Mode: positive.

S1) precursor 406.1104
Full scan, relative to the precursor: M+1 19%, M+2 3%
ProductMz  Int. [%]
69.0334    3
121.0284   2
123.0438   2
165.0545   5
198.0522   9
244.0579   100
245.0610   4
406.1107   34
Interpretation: Ion C17H21NNaO9+, likely [M+Na]+ of C17H21NO9; structure open. Estimated probability 0.86. Elutes at 3.9 min. Collision energy 60.
Fragment ions: 165.0545: C9H9O3+; 198.0522: C10H9NNaO2+; 244.0579: C11H11NNaO4+ (loss of C6H10O5); 406.1107: precursor

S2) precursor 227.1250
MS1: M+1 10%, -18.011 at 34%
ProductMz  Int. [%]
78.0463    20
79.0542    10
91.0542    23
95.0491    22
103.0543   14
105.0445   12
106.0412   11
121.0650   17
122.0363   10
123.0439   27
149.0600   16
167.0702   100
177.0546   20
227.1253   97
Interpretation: Ion formula probably C10H20NaO4+. A better scan would help confirm this. Elutes at 3.9 min. Collision energy 60.

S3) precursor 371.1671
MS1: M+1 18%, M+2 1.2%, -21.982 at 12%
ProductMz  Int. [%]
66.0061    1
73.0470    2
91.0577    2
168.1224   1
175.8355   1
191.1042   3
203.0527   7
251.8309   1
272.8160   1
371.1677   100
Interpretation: Losses from the precursor: C6H12O6 to 191.1042. Tentative formulas, best first: C16H28NaO8+, score 0.11. Elutes at 3.9 min. Collision energy 60.

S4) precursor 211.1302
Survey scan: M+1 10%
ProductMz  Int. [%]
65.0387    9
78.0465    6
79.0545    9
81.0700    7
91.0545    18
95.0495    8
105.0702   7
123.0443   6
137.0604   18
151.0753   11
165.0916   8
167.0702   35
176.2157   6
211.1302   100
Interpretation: Small ions: 151.0753 C9H11O2+. Elutes at 3.9 min. Collision energy 60.

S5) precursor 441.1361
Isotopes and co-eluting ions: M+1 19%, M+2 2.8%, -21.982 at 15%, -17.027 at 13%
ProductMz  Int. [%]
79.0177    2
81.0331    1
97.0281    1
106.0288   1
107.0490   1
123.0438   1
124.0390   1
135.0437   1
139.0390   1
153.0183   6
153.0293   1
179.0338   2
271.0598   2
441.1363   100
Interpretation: Tentative formulas, best first: C16H21N6O9+, score 0.76. Top candidate: [M+H]+ of C16H20N6O9. If C16H21N6O9+: fragment formulas: 179.0338 C9H7O4+, 153.0293 C6H5N2O3+, 153.0183 C7H5O4+, 139.0390 C7H7O3+, 135.0437 C8H7O2+, 124.0390 C6H6NO2+, 123.0438 C7H7O2+, 107.0490 C7H7O+, 106.0288 C6H4NO+, 97.0281 C5H5O2+, 81.0331 C5H5O+, 79.0177 C5H3O+. Elutes at 3.9 min. Collision energy 60.

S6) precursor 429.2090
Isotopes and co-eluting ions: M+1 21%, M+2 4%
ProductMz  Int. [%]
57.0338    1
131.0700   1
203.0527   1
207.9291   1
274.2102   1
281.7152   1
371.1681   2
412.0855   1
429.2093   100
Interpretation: Ion formula probably C19H34NaO9+. A better scan would help confirm this. Estimated probability 0.76. Elutes at 4.0 min. Collision energy 60.
Fragment ions: 57.0338: C3H5O+; 131.0700: C6H11O3+; 203.0527: C6H12NaO6+; 371.1681: C16H28NaO8+ (loss of C3H6O); 429.2093: precursor

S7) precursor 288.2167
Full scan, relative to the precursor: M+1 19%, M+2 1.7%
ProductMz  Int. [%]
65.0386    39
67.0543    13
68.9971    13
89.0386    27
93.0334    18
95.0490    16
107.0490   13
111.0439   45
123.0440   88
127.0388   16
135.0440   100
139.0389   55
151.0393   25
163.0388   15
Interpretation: Small ions: 67.0543 C5H7+, 65.0386 C5H5+. Elutes at 4.0 min. Collision energy 60.

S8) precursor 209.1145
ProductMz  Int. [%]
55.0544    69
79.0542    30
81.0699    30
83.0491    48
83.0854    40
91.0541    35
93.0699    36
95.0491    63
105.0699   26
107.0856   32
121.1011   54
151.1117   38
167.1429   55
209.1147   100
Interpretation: Ion C10H18NaO3+, likely [M+Na]+ of C10H18O3; structure open. Estimated probability 0.71. The spectrum may be mixed. Elutes at 4.0 min. Collision energy 60.
Chance of each structure for C10H18O3 [M+Na]+: Epomediol, CC1(C)OC2(C)C(O)CC1CC2O, p=12%; other, p=88%
Fragment ions: 55.0544: C4H7+ (loss of C6H11NaO3); 79.0542: C6H7+ (loss of C4H11NaO3); 81.0699: C6H9+ (loss of C4H9NaO3); 83.0491: C5H7O+ (loss of C5H11NaO2); 83.0854: C6H11+ (loss of C4H7NaO3); 91.0541: C7H7+ (loss of C3H11NaO3); 93.0699: C7H9+ (loss of C3H9NaO3); 95.0491: C6H7O+ (loss of C4H11NaO2); 105.0699: C8H9+ (loss of C2H9NaO3); 107.0856: C8H11+ (loss of C2H7NaO3); 121.1011: C9H13+ (loss of CH5NaO3); 151.1117: C10H15O+ (loss of H3NaO2); 209.1147: precursor

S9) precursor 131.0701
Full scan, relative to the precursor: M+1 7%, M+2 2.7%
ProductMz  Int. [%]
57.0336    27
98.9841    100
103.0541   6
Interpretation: Ion C6H11O3+, likely [M+H]+ of C6H10O3; structure open. Some main peaks are unassigned, so the spectrum may be mixed. Elutes at 4.0 min. Collision energy 60.

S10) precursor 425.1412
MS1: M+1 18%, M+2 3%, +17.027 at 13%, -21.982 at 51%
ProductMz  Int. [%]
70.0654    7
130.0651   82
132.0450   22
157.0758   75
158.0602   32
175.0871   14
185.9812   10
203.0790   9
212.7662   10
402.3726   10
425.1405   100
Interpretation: Ion formula probably C18H26NaO10+. Another ion of the same compound would help confirm this. Some main peaks are unassigned, so the spectrum may be mixed. Elutes at 4.0 min. Collision energy 60.

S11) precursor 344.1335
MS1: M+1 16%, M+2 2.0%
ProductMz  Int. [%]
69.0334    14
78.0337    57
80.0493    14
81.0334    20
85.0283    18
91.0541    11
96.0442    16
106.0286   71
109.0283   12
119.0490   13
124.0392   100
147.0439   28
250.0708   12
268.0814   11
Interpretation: The ion is C15H22NO8+. A better scan would help confirm this. Estimated probability 0.97. Elutes at 4.0 min. Collision energy 60.
Fragment ions: 69.0334: C4H5O+; 78.0337: C5H4N+; 80.0493: C5H6N+; 81.0334: C5H5O+; 85.0283: C4H5O2+; 91.0541: C7H7+; 96.0442: C5H6NO+; 106.0286: C6H4NO+; 109.0283: C6H5O2+; 119.0490: C8H7O+; 124.0392: C6H6NO2+; 147.0439: C9H7O2+ (loss of C6H15NO6); 250.0708: C12H12NO5+ (loss of C3H10O3); 268.0814: C12H14NO6+ (loss of C3H8O2)

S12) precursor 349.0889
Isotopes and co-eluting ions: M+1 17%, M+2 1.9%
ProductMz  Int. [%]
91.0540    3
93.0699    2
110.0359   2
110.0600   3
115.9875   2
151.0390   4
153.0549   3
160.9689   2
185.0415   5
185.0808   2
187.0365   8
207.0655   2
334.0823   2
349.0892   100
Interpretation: Ion formula probably C15H18NaO8+. Estimated probability 0.55. Elutes at 4.0 min. Collision energy 60.
Fragment ions: 91.0540: C7H7+; 93.0699: C7H9+; 110.0359: C6H6O2+•; 151.0390: C8H7O3+ (loss of C7H11NaO5); 153.0549: C8H9O3+ (loss of C7H9NaO5); 160.9689: C2H2NaO7+ (loss of C13H16O); 185.0415: C6H10NaO5+ (loss of C9H8O3); 185.0808: C9H13O4+ (loss of C6H5NaO4); 187.0365: C9H8NaO3+ (loss of C6H10O5); 207.0655: C11H11O4+ (loss of C4H7NaO4); 349.0892: precursor

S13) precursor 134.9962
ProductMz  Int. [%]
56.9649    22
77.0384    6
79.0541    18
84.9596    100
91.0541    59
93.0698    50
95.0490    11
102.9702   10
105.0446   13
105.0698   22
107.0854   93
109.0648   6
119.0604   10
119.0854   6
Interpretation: Reads as inorganic or metal-containing ion. A better scan would help confirm this. Estimated probability 0.78. The spectrum may be mixed. Elutes at 4.0 min. Collision energy 60.

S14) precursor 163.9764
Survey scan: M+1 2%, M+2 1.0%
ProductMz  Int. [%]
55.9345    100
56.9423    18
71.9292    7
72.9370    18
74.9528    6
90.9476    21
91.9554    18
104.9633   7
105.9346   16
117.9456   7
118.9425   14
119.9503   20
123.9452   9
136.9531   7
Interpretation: Reads as inorganic or metal-containing ion. Estimated probability 0.80. Elutes at 4.1 min. Collision energy 60.

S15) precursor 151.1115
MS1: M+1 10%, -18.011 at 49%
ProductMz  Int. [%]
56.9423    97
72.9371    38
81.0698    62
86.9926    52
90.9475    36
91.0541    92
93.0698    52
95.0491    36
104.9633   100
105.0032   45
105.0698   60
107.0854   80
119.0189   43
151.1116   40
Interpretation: The ion is C10H15O+. Estimated probability 0.99. Elutes at 4.1 min. Collision energy 60.
Fragment ions: 81.0698: C6H9+ (loss of C4H6O); 91.0541: C7H7+ (loss of C3H8O); 93.0698: C7H9+ (loss of C3H6O); 95.0491: C6H7O+ (loss of C4H8); 105.0698: C8H9+ (loss of C2H6O); 107.0854: C8H11+ (loss of C2H4O); 151.1116: precursor

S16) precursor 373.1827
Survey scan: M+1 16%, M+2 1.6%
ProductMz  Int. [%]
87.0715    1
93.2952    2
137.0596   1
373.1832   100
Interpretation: Ion formula probably C16H30NaO8+. A better scan would help confirm this. Elutes at 4.1 min. Collision energy 60.

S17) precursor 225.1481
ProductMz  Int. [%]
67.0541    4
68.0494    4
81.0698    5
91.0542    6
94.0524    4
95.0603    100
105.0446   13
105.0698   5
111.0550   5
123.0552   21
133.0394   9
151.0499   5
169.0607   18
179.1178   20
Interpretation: Ion C13H21O3+, likely [M+H]+ of C13H20O3; structure open. Some main peaks are unassigned, so the spectrum may be mixed. The spectrum may be mixed. Elutes at 4.1 min. Collision energy 60.

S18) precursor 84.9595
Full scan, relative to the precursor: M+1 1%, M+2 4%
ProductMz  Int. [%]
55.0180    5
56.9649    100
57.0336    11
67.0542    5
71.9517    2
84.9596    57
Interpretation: Reads as inorganic or metal-containing ion. Estimated probability 0.80. Elutes at 4.1 min. Collision energy 60.

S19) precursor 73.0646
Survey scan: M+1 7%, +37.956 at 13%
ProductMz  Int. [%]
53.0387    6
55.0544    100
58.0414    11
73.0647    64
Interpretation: Ion C4H9O+, likely [M+H]+ of C4H8O; structure open. Class: Organooxygen compounds. Estimated probability 0.95. Elutes at 4.1 min. Collision energy 60.
Chance of each structure for C4H8O [M+H]+: Butanone, CCC(C)=O, p=30%; 2-methylpropanal, CC(C)C=O, p=11%; other, p=59%
Fragment ions: 55.0544: C4H7+ (loss of H2O); 73.0647: precursor

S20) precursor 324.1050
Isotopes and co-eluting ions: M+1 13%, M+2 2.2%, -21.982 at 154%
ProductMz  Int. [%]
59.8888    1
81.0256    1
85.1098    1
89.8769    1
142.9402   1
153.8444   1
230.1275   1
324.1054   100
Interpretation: The ion is C13H19NNaO7+. Another ion of the same compound would help confirm this. Elutes at 4.1 min. Collision energy 60.

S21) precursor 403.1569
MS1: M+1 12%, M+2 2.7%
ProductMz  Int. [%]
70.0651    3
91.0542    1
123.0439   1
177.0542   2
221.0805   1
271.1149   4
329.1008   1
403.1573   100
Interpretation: Losses from the precursor: C5H8O4 to 271.1149. Small ions: 123.0439 C7H7O2+, 91.0542 C7H7+, 70.0651 C4H8N+. Possible markers: 70.0651 (proline immonium). Elutes at 4.2 min. Collision energy 60.

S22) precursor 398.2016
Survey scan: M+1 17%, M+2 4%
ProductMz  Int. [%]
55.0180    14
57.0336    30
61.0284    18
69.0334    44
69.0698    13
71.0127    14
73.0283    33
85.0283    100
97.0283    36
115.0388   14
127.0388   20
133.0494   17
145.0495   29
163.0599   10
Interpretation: [M+NH4]+ of C16H28O10; a weak lead is C=C(C)CCOC1OC(COC2OCC(O)C(O)C2O)C(O)C(O)C1O or something close to it. Estimated probability 0.52. Elutes at 4.2 min. Collision energy 60.
Fragment ions: 55.0180: C3H3O+; 57.0336: C3H5O+; 61.0284: C2H5O2+; 69.0334: C4H5O+; 69.0698: C5H9+; 71.0127: C3H3O2+; 73.0283: C3H5O2+; 85.0283: C4H5O2+; 97.0283: C5H5O2+; 115.0388: C5H7O3+; 127.0388: C6H7O3+; 133.0494: C5H9O4+; 145.0495: C6H9O4+; 163.0599: C6H11O5+

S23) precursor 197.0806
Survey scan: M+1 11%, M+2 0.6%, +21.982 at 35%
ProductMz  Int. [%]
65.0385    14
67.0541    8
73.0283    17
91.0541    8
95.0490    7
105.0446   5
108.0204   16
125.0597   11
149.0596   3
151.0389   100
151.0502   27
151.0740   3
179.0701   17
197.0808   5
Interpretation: Tentatively beta-Hydroxypropiovanillone, COc1cc(C(=O)CCO)ccc1O (C10H12O4, [M+H]+). Estimated probability 0.62. Elutes at 4.2 min. Collision energy 60.
Chance of each structure for C10H12O4 [M+H]+: beta-Hydroxypropiovanillone, COc1cc(C(=O)CCO)ccc1O, p=62%; Ethyl vanillate, CCOC(=O)c1ccc(O)c(OC)c1, p=4%; other, p=34%
Fragment ions: 65.0385: C5H5+ (loss of C5H8O4); 67.0541: C5H7+ (loss of C5H6O4); 73.0283: C3H5O2+ (loss of C7H8O2); 91.0541: C7H7+ (loss of C3H6O4); 95.0490: C6H7O+ (loss of C4H6O3); 108.0204: C6H4O2+•; 125.0597: C7H9O2+ (loss of C3H4O2); 151.0389: C8H7O3+ (loss of C2H6O); 179.0701: C10H11O3+ (loss of H2O); 197.0808: precursor

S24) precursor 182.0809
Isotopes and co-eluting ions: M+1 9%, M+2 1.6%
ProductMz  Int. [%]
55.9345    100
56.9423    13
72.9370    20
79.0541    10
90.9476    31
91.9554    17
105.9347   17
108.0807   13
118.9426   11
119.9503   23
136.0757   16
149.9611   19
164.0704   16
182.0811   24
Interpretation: Ion formula probably C9H12NO3+. The call may need more than this one scan. Some main peaks are unassigned, so the spectrum may be mixed. Elutes at 4.2 min. Collision energy 60.

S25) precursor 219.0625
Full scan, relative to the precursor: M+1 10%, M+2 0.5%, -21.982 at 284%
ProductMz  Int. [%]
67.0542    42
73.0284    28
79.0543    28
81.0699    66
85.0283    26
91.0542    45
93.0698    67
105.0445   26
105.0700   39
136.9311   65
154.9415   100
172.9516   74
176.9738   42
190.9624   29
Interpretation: The ion is C10H12NaO4+. Another ion of the same compound would help confirm this. Estimated probability 0.98. Elutes at 4.2 min. Collision energy 60.
Fragment ions: 67.0542: C5H7+ (loss of C5H5NaO4); 73.0284: C3H5O2+ (loss of C7H7NaO2); 79.0543: C6H7+ (loss of C4H5NaO4); 81.0699: C6H9+ (loss of C4H3NaO4); 85.0283: C4H5O2+ (loss of C6H7NaO2); 91.0542: C7H7+ (loss of C3H5NaO4); 93.0698: C7H9+ (loss of C3H3NaO4); 105.0700: C8H9+ (loss of C2H3NaO4)

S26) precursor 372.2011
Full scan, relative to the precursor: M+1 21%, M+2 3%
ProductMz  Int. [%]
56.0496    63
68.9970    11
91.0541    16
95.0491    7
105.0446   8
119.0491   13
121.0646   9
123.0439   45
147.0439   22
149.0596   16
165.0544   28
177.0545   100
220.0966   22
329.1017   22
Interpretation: Ion formula probably C18H30NO7+. Estimated probability 0.53. Elutes at 4.2 min. Collision energy 60.
Fragment ions: 56.0496: C3H6N+; 68.9970: C3HO2+; 91.0541: C7H7+; 95.0491: C6H7O+; 119.0491: C8H7O+; 121.0646: C8H9O+; 123.0439: C7H7O2+; 147.0439: C9H7O2+; 149.0596: C9H9O2+; 165.0544: C9H9O3+; 177.0545: C10H9O3+ (loss of C8H21NO4)

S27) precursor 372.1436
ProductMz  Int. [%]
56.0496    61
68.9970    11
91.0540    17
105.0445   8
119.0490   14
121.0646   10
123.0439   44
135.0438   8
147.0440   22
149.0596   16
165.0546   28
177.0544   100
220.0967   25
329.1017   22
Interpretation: Ion C20H22NO6+, likely [M+H]+ of C20H21NO6; structure open. Estimated probability 0.78. The spectrum may be mixed. Elutes at 4.2 min. Collision energy 60.
Fragment ions: 56.0496: C3H6N+; 68.9970: C3HO2+; 91.0540: C7H7+; 119.0490: C8H7O+; 121.0646: C8H9O+; 123.0439: C7H7O2+; 135.0438: C8H7O2+; 147.0440: C9H7O2+; 149.0596: C9H9O2+; 165.0546: C9H9O3+; 177.0544: C10H9O3+ (loss of C10H13NO3); 220.0967: C12H14NO3+ (loss of C8H8O3); 329.1017: C18H17O6+ (loss of C2H5N)

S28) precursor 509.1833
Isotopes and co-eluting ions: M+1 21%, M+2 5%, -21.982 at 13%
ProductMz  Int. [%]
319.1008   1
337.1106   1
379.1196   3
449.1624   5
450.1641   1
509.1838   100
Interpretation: Ion formula probably C19H34NaO14+. Estimated probability 0.74. Elutes at 4.2 min. Collision energy 60.
Fragment ions: 337.1106: C11H22NaO10+ (loss of C8H12O4); 449.1624: C17H30NaO12+ (loss of C2H4O2); 509.1838: precursor

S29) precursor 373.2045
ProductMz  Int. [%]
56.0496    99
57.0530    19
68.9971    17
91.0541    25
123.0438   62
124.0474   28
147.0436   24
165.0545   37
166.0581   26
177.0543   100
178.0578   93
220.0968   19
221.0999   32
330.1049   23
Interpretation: Small ions: 123.0438 C7H7O2+, 91.0541 C7H7+, 56.0496 C3H6N+. Possible markers: 91.0541 (benzyl or tropylium). The spectrum may be mixed. Elutes at 4.2 min. Collision energy 60.

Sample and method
Sample origin: Quercus ilex
MS platform: Thermo Q Exactive Orbitrap
Sample metadata: treatment: control (watered, not inoculated); time: day 12; method: positive mode; material: leaf; chromatography: Reversed phase; ACQUITY UPLC BEH C18 (100 x 2.1mm,1.7um)
Project: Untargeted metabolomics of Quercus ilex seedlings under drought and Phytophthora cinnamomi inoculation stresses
